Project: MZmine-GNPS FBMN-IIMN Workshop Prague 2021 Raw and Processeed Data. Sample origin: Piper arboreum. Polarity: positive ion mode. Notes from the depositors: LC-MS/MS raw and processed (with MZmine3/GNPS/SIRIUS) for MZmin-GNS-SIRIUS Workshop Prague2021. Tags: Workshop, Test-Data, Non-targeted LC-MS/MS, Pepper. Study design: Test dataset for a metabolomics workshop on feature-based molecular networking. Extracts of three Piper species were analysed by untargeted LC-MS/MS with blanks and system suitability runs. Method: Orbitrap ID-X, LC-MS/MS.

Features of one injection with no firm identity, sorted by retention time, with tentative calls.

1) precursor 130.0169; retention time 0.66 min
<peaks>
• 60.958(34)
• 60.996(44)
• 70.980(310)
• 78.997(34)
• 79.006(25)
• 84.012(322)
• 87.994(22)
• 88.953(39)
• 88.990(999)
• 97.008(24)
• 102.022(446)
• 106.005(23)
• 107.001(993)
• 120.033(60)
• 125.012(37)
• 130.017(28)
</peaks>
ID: Precursor loses CO to 102.022, CH2O2 to 84.012.

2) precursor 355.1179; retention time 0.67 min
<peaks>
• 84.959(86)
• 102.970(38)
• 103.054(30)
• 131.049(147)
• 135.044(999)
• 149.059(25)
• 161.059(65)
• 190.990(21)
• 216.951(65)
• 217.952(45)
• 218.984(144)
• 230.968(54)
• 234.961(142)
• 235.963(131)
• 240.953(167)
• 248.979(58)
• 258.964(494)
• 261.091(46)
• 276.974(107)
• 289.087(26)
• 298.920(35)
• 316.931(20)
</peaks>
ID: Ion C20H19O6+, likely [M+H]+ of C20H18O6; structure open. Some main peaks are unassigned, so the spectrum may be mixed.

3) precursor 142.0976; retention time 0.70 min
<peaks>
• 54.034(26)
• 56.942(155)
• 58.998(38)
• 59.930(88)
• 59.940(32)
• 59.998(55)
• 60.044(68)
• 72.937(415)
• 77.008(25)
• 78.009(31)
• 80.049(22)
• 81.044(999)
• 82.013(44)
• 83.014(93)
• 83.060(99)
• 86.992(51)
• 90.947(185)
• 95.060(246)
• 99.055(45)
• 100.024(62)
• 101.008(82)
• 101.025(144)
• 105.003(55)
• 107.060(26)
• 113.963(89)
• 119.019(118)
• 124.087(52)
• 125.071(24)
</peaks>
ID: [M+H]+ of C6H11N3O; a weak lead is Histidinol, NC(CO)Cc1c[nH]cn1 or something close to it. (p = 0.52).
Annotated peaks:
m/z 60.044 C2H6NO+ (loss of C4H6N2)
m/z 81.044 C4H5N2+ (loss of C2H7NO)
m/z 83.060 C4H7N2+ (loss of C2H5NO)
m/z 95.060 C5H7N2+ (loss of CH5NO)
m/z 99.055 C4H7N2O+ (loss of C2H5N)
m/z 124.087 C6H10N3+ (loss of H2O)
Chance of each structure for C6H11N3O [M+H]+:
Histidinol, NC(CO)Cc1c[nH]cn1: 0.44
something else: 0.56

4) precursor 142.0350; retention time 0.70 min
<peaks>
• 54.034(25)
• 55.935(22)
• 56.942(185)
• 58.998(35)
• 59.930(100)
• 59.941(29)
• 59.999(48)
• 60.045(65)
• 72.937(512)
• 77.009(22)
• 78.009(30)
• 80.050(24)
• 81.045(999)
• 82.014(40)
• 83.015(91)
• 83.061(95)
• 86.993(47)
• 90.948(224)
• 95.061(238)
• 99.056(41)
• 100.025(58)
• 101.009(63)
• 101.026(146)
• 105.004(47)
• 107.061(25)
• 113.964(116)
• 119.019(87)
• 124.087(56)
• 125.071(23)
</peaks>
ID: Not annotated.

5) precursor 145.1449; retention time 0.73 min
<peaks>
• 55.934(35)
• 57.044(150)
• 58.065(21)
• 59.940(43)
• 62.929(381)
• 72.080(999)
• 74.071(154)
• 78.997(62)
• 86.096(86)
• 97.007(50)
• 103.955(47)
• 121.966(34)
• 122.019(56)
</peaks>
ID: Ion C6H17N4+, likely [M+H]+ of C6H16N4; structure open. A better scan would help confirm this. (p = 0.86).
Annotated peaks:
m/z 57.044 C2H5N2+ (loss of C4H12N2)
m/z 72.080 C4H10N+ (loss of C2H7N3)
m/z 86.096 C5H12N+ (loss of CH5N3)
Chance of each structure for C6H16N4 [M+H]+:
Homoagmatine, N=C(N)NCCCCCN: 0.38
something else: 0.62

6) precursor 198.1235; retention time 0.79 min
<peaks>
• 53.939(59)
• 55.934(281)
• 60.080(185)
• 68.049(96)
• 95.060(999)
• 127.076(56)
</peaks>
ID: [M+H]+ of C9H15N3O2, probably Hercynine, C[N+](C)(C)C(Cc1cnc[nH]1)C(=O)[O-]. (p = 0.77).
Annotated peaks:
m/z 60.080 C3H10N+ protonated trimethylamine
m/z 68.049 C4H6N+
m/z 95.060 C5H7N2+
Chance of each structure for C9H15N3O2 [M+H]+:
Hercynine, C[N+](C)(C)C(Cc1cnc[nH]1)C(=O)[O-]: 0.77
something else: 0.23

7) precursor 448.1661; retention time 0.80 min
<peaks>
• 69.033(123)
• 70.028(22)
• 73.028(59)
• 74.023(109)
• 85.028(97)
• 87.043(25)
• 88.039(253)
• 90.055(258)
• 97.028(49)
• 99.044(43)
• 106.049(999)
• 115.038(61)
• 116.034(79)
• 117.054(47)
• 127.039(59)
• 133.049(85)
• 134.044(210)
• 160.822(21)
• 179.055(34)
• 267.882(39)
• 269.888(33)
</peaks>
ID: Tentative formulas, best first: C15H30NO14+ (94% of fragment height). Under C15H30NO14+: fragment formulas: 133.049 C5H9O4+, 127.039 C6H7O3+, 117.054 C5H9O3+, 115.038 C5H7O3+, 99.044 C5H7O2+, 97.028 C5H5O2+, 85.028 C4H5O2+, 73.028 C3H5O2+, 69.033 C4H5O+.

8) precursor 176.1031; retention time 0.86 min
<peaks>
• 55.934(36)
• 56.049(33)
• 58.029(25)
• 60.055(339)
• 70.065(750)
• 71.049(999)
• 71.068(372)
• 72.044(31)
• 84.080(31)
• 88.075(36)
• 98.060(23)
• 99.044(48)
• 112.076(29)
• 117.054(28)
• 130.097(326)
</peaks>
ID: Tentatively 5-Guanidino-2-hydroxypentanoic acid, N=C(N)NCCCC(O)C(=O)O (C6H13N3O3, [M+H]+). (p = 0.60).
Annotated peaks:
m/z 70.065 C4H8N+
m/z 71.049 C4H7O+
m/z 99.044 C5H7O2+ (loss of CH7N3O)
m/z 130.097 C5H12N3O+ (loss of CH2O2)
Chance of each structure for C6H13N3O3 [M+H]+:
5-Guanidino-2-hydroxypentanoic acid, N=C(N)NCCCC(O)C(=O)O: 0.60
something else: 0.40

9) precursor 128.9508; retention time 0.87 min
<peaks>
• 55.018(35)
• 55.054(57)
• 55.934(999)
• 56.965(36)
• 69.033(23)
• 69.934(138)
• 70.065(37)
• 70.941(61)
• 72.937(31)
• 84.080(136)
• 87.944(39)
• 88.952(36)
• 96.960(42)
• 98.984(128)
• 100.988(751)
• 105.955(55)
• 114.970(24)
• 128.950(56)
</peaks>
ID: Reads as iron adduct ion (FeC2H3NO2+). (p = 0.97)

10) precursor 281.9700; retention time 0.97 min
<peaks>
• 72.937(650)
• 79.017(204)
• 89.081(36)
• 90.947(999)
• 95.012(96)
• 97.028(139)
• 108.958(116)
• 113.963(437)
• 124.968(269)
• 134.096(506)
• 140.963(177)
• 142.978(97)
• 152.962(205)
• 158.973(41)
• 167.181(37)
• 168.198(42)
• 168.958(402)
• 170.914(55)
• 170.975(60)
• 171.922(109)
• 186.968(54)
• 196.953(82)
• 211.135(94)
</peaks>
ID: Likely inorganic or metal-containing ion. (p = 0.80)

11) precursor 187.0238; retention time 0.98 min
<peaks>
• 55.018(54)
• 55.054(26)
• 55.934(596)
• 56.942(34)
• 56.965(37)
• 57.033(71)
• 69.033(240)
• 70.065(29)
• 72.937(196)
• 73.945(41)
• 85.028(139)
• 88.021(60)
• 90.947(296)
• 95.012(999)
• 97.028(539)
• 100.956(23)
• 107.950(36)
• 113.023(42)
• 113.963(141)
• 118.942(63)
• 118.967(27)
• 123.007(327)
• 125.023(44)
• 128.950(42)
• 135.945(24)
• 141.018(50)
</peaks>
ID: Ion C7H7O6+, likely [M+H]+ of C7H6O6; structure open. (p = 0.83).
Annotated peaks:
m/z 55.018 C3H3O+
m/z 57.033 C3H5O+
m/z 69.033 C4H5O+
m/z 85.028 C4H5O2+
m/z 95.012 C5H3O2+ (loss of C2H4O4)
m/z 97.028 C5H5O2+ (loss of C2H2O4)
m/z 113.023 C5H5O3+ (loss of C2H2O3)
m/z 125.023 C6H5O3+ (loss of CH2O3)
m/z 141.018 C6H5O4+ (loss of CH2O2)
Chance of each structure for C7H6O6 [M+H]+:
4-carboxy-2-hydroxy-cis,cis-muconate 6-semialdehyde, O=CC=C(C=C(O)C(=O)O)C(=O)O: 0.10
something else: 0.90

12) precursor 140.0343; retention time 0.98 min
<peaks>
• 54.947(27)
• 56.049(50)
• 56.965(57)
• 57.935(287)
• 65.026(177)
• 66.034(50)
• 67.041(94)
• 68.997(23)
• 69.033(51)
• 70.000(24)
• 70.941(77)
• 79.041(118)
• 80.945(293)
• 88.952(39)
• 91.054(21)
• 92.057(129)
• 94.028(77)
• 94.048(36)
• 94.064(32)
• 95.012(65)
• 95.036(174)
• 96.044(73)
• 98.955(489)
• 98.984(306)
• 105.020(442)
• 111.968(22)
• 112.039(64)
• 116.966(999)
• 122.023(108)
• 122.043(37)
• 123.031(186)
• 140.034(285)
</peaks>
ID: Tentative composition C6H6NO3+. Some main peaks are unassigned, so the spectrum may be mixed.

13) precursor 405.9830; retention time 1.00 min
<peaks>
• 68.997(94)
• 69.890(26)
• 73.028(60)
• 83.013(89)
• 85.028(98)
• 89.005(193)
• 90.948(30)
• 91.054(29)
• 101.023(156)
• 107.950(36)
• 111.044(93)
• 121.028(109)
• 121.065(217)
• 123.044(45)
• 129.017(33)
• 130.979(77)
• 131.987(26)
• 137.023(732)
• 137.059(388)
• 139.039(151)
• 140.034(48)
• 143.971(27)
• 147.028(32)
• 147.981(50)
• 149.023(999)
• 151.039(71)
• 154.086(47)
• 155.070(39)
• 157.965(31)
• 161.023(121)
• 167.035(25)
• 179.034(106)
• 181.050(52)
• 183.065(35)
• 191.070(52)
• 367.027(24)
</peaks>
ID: Fragments with one fitting formula: 139.039 C7H7O3+, 121.065 C8H9O+, 111.044 C6H7O2+, 101.023 C4H5O3+, 85.028 C4H5O2+, 83.013 C4H3O2+, 73.028 C3H5O2+.

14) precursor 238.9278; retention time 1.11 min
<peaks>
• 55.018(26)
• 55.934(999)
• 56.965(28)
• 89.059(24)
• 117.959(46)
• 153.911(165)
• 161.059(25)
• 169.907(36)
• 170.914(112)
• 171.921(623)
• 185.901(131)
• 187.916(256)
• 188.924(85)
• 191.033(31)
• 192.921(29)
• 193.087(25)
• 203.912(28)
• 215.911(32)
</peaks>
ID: Likely inorganic or metal-containing ion. (p = 0.80)

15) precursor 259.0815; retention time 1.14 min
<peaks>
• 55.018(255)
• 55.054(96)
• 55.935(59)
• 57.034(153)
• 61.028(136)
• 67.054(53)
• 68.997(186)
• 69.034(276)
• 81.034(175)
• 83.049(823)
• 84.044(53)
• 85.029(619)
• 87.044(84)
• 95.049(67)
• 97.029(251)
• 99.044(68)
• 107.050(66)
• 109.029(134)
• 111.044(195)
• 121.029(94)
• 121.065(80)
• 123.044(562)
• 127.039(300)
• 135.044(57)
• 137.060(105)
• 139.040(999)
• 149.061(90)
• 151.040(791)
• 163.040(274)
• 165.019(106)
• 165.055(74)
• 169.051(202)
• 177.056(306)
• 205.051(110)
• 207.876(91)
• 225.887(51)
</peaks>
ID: Ion C11H15O7+, likely [M+H]+ of C11H14O7; structure open. (p = 0.78).
Annotated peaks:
m/z 55.018 C3H3O+
m/z 55.054 C4H7+
m/z 57.034 C3H5O+
m/z 61.028 C2H5O2+
m/z 67.054 C5H7+
m/z 68.997 C3HO2+
m/z 69.034 C4H5O+
m/z 81.034 C5H5O+
m/z 83.049 C5H7O+
m/z 85.029 C4H5O2+
m/z 87.044 C4H7O2+
m/z 95.049 C6H7O+
m/z 97.029 C5H5O2+
m/z 99.044 C5H7O2+
m/z 107.050 C7H7O+
m/z 109.029 C6H5O2+
m/z 111.044 C6H7O2+
m/z 121.029 C7H5O2+
m/z 121.065 C8H9O+
m/z 123.044 C7H7O2+
m/z 127.039 C6H7O3+
m/z 135.044 C8H7O2+
m/z 139.040 C7H7O3+
m/z 165.055 C9H9O3+ (loss of C2H6O4)

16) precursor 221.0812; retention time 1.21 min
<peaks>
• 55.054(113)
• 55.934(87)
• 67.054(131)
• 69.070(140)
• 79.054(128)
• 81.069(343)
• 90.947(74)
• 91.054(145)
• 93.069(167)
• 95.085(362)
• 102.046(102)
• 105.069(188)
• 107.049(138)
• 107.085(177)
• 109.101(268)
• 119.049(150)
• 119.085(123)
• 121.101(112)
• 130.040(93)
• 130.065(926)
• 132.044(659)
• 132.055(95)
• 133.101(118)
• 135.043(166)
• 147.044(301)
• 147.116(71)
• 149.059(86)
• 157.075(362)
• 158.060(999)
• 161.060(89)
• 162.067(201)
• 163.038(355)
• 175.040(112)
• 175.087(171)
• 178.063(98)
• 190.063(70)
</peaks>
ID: Ion formula C12H13O4+; adduct and structure open.
